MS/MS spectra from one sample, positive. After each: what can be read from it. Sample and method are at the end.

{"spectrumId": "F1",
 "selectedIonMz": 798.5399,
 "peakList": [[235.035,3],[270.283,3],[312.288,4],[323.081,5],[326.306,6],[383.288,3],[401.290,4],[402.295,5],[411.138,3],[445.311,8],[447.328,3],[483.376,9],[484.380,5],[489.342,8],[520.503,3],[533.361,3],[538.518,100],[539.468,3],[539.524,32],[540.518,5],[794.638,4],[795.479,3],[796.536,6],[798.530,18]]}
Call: Likely the lipid SHexCer 34:0;O3 (C40H79NO12S, [M+H]+). Confidence 0.74. Elutes at 7.7 min.
Peaks:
- 326.306 = C20H40NO2+
- 484.380 = C28H54NO3S+
- 489.342 = C26H49O8+
- 538.518 = C34H68NO3+
- 540.518 = C34H70NOS+
- 798.530 = precursor

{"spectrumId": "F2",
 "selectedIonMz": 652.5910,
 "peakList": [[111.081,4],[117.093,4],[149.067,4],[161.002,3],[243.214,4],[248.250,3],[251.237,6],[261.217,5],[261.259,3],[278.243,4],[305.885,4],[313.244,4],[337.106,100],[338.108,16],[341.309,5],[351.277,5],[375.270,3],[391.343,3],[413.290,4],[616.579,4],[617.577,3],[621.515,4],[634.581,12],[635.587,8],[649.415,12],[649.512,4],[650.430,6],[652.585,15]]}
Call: Tentative composition C40H78NO5+. This scan alone may not settle the call. Elutes at 9.4 min.

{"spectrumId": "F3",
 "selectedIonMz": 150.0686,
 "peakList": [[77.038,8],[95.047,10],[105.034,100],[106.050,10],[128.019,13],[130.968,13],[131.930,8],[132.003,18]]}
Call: Small ions: 77.038 C6H5+. Elutes at 11.8 min.

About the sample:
Species: Homo sapiens
Acquired on: maXis
Material: feces
Data set: Danone fermentation study
Keywords: fecal, fermentation, fermented foods
